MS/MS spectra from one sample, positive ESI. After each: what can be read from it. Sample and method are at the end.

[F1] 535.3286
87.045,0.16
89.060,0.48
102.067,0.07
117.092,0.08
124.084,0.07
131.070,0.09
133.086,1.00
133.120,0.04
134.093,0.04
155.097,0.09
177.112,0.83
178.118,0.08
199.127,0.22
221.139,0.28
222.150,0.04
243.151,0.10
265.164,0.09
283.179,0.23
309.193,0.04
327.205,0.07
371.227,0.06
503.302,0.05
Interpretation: Low-mass fragments fit 89.060 C4H9O2+, 87.045 C4H7O2+. Commonly read as 89.060 (polyethylene glycol unit), though other structures fit. Formula: undetermined. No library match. RT 3.9 min.

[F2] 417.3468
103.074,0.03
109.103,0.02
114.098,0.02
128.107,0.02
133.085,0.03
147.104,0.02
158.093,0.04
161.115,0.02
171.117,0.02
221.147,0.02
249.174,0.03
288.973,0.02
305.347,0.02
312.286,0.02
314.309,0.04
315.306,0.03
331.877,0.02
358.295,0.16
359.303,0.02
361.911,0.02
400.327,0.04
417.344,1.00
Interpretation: Candidate ion formulas, none certain: C26H45N2O2+ (49% of fragment height). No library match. RT 4.6 min.

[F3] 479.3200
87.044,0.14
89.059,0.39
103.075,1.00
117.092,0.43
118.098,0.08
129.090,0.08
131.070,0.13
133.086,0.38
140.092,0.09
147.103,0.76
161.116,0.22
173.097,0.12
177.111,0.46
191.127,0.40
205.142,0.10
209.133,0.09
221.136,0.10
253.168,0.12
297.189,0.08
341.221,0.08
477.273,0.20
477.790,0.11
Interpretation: Low-mass fragments fit 89.059 C4H9O2+, 87.044 C4H7O2+. Commonly read as 89.059 (polyethylene glycol unit), though other structures fit. Candidate ion formulas, none certain: C24H47O9+ (85% of fragment height). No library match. RT 4.5 min.

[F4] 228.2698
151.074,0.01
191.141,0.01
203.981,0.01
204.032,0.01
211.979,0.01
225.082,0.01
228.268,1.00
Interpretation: Ion formula probably C15H34N+. A better scan would help confirm this. RT 5.0 min.

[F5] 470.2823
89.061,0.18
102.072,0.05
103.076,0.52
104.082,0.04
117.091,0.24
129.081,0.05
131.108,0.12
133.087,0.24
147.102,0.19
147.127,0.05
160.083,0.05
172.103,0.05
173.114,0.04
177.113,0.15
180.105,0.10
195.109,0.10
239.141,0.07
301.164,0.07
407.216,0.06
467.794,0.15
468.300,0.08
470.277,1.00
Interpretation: Low-mass fragments fit 131.108 C7H15O2+, 89.061 C4H9O2+. Commonly read as 89.061 (polyethylene glycol unit), though other structures fit. Formula: undetermined. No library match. RT 4.5 min.

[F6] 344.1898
116.062,0.09
162.020,1.00
163.076,0.07 <C10H11O2+>
164.018,0.09
177.111,0.08
180.029,0.06
202.102,0.06
229.125,0.06
239.117,0.04
240.193,0.17 <C12H27NNaO2+>
240.236,0.26
241.233,0.11
242.083,0.04
272.883,0.12
282.193,0.05
284.967,0.09
294.937,0.08
313.142,0.06 <C14H26NaO4S+ (CH5N lost)>
316.852,0.06
332.665,0.07
341.664,0.09
344.188,0.75 <C15H31NNaO4S+ (precursor)>
Interpretation: [M+Na]+ of C15H31NO4S; a weak lead is 2-[dodecanoyl(methyl)amino]ethanesulfonic acid, CCCCCCCCCCCC(=O)N(C)CCS(=O)(=O)O or something close to it. A better scan would help confirm this. RT 5.0 min.
Chance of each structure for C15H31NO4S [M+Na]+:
- 2-[dodecanoyl(methyl)amino]ethanesulfonic acid, CCCCCCCCCCCC(=O)N(C)CCS(=O)(=O)O 57%
- other 43%

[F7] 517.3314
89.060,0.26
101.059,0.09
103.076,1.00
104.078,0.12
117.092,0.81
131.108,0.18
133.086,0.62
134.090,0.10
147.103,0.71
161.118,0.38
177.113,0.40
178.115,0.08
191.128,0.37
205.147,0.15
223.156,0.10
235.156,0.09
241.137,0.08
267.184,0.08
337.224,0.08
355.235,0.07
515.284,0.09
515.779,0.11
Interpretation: Low-mass fragments fit 89.060 C4H9O2+. Commonly read as 89.060 (polyethylene glycol unit), though other structures fit. Candidate ion formulas, none certain: C26H49N2O6S+ (87% of fragment height). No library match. RT 4.8 min.

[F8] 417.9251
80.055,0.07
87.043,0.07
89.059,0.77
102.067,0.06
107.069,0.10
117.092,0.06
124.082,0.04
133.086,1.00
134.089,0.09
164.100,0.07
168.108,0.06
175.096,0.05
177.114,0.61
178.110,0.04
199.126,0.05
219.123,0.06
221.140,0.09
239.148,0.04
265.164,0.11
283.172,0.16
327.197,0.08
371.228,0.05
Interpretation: Low-mass fragments fit 107.069 C4H11O3+, 89.059 C4H9O2+, 87.043 C4H7O2+. Commonly read as 89.059 (polyethylene glycol unit), though other structures fit. Formula: undetermined. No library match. RT 3.7 min.

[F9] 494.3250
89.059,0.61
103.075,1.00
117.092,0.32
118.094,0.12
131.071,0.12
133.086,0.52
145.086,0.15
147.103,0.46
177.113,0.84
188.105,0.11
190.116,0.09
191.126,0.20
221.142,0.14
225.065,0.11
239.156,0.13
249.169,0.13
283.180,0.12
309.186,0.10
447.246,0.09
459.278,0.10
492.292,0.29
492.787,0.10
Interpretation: Low-mass fragments fit 89.059 C4H9O2+. Commonly read as 89.059 (polyethylene glycol unit), though other structures fit. Candidate ion formulas, none certain: C24H49NO7P+ (88% of fragment height). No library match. RT 4.3 min.

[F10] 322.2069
140.039,1.00 <C3H10NO3S+>
140.118,0.03
141.892,0.03
142.032,0.07 <C6H8NOS+>
150.030,0.04
163.965,0.03
165.977,0.08
167.074,0.03
171.068,0.03
189.049,0.03
190.051,0.03
224.055,0.04
240.235,0.03
249.158,0.03
265.085,0.03
277.097,0.05
282.992,0.02
318.846,0.05
320.241,0.03
322.206,0.31 <C15H32NO4S+ (precursor)>
Interpretation: [M+H]+ of C15H31NO4S; a weak lead is 2-[dodecanoyl(methyl)amino]ethanesulfonic acid, CCCCCCCCCCCC(=O)N(C)CCS(=O)(=O)O or something close to it. RT 5.0 min.
Chance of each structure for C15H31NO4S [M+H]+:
- 2-[dodecanoyl(methyl)amino]ethanesulfonic acid, CCCCCCCCCCCC(=O)N(C)CCS(=O)(=O)O 56%
- other 44%

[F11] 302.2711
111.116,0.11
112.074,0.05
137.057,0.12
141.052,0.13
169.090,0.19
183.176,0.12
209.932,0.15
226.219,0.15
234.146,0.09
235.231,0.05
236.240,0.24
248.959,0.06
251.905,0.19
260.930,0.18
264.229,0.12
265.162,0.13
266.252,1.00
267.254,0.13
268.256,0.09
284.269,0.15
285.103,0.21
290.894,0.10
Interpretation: Ion formula probably C17H36NO3+. A better scan would help confirm this. RT 4.6 min.

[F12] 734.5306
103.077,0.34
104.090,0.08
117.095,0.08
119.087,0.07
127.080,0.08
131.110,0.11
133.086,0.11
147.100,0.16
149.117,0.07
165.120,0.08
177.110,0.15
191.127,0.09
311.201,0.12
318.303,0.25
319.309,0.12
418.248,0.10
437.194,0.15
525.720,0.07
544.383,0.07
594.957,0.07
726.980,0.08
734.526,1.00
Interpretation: Low-mass fragments fit 149.117 C7H17O3+. Formula: undetermined. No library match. RT 5.2 min.

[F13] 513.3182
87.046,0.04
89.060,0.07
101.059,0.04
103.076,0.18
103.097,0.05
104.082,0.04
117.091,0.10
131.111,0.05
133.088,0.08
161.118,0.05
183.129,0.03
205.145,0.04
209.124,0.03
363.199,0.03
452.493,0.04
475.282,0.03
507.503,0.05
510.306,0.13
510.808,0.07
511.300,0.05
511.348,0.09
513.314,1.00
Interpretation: Low-mass fragments fit 103.097 C3H11N4+, 89.060 C4H9O2+. Commonly read as 89.060 (polyethylene glycol unit), though other structures fit. Formula: undetermined. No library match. RT 5.1 min.

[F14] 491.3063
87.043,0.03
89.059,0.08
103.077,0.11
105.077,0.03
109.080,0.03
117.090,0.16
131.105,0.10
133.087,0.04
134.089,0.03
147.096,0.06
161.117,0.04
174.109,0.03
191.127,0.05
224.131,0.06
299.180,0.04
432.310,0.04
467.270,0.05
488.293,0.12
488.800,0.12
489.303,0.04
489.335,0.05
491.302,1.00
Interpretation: Low-mass fragments fit 89.059 C4H9O2+, 87.043 C4H7O2+. Commonly read as 89.059 (polyethylene glycol unit), though other structures fit. Formula: undetermined. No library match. RT 5.1 min.

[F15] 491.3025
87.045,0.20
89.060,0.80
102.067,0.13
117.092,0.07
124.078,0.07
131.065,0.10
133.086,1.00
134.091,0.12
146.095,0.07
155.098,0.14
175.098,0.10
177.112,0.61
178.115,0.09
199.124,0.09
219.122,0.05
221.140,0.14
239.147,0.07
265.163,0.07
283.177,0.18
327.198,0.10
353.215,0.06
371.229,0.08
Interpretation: Low-mass fragments fit 124.078 C7H10NO+, 89.060 C4H9O2+, 87.045 C4H7O2+. Commonly read as 89.060 (polyethylene glycol unit), though other structures fit. Formula: undetermined. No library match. RT 3.8 min.

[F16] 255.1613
109.100,0.07 <C8H13+>
133.082,0.08
135.080,0.20 <C9H11O+>
139.076,0.07 <C8H11O2+>
141.096,0.08
149.132,0.10 <C11H17+>
150.142,0.09
151.147,0.07 <C11H19+>
153.093,0.08
167.141,0.08
176.149,0.07
191.147,0.07
193.165,0.22
195.137,1.00 <C12H19O2+ (C2H4O2 lost)>
196.148,0.16
203.024,0.08
206.921,0.09
231.029,0.08
235.953,0.16
237.226,0.08
239.148,0.22
255.159,0.58 <C14H23O4+ (precursor)>
Interpretation: Ion C14H23O4+, likely [M+H]+ of C14H22O4; structure open. A better scan would help confirm this. RT 4.5 min.

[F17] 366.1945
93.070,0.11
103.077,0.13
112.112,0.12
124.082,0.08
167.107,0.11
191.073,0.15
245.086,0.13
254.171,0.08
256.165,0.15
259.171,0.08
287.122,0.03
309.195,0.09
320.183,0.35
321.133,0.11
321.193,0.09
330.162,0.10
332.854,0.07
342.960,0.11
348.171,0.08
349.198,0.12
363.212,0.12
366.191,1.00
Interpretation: Low-mass fragments fit 112.112 C7H14N+, 103.077 C5H11O2+. Formula: undetermined. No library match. RT 4.0 min.

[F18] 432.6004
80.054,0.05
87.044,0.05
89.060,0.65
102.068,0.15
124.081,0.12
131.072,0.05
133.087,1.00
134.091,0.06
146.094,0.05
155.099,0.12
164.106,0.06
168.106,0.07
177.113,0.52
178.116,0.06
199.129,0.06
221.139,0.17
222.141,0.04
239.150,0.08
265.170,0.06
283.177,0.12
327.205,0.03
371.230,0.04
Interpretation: Low-mass fragments fit 89.060 C4H9O2+, 87.044 C4H7O2+. Commonly read as 89.060 (polyethylene glycol unit), though other structures fit. Formula: undetermined. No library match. RT 3.7 min.

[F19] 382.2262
89.060,0.16 <C4H9O2+>
103.076,0.16 <C5H11O2+>
111.048,0.13
117.082,0.18
121.107,0.11
133.090,0.17
161.096,0.07 <C11H13O+>
163.120,0.06
178.121,0.12 <C11H16NO+>
179.105,0.19 <C11H15O2+>
189.087,0.08
198.125,0.12
207.102,0.14 <C12H15O3+>
225.101,0.16
227.091,0.07 <C11H15O5+>
238.145,0.28 <C13H20NO3+>
275.153,0.05
364.219,0.04
366.223,0.13
382.221,1.00 <C20H32NO6+ (precursor)>
Interpretation: Ion formula probably C20H32NO6+. A better scan would help confirm this. RT 4.1 min.

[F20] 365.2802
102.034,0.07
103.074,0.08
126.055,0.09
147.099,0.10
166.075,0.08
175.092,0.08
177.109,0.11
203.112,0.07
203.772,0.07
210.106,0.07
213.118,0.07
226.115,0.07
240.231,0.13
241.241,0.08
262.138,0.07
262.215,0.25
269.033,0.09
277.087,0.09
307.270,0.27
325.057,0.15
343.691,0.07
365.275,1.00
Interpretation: Ion formula probably C19H38N2NaO3+. A better scan would help confirm this. RT 4.6 min.

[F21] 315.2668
212.201,1.00 <C13H26NO+>
213.204,0.14
315.265,0.23 <C17H35N2O3+ (precursor)>
Interpretation: [M+H]+ of C17H34N2O3; best candidate, uncertain: 2-[3-(decanoylamino)propyl-dimethylazaniumyl]acetate, CCCCCCCCCC(=O)NCCC[N+](C)(C)CC(=O)[O-]. RT 4.0 min.
Chance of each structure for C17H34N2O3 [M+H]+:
- 2-[3-(decanoylamino)propyl-dimethylazaniumyl]acetate, CCCCCCCCCC(=O)NCCC[N+](C)(C)CC(=O)[O-] 54%
- other 46%

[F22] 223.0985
149.023,0.61 <C8H5O3+ (C4H10O lost)>
150.027,0.04
167.034,0.03
177.054,1.00 <C10H9O3+ (C2H6O lost)>
178.059,0.12
Interpretation: Likely Diethyl phthalate, CCOC(=O)c1ccccc1C(=O)OCC (C12H14O4, [M+H]+). A better scan would help confirm this. RT 4.7 min.
Chance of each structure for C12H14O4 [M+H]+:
- Diethyl phthalate, CCOC(=O)c1ccccc1C(=O)OCC 84%
- other 16%

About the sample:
Organism: Homo sapiens
Instrument: maXis
Sample metadata: material: facial skin swab; clinical group: healthy; method: C18 reverse phase, ESI positive, maXis; extract: ethanol-water 1:1
Data set: Shiseido skin samples
Tags: skin, beauty products
Accession: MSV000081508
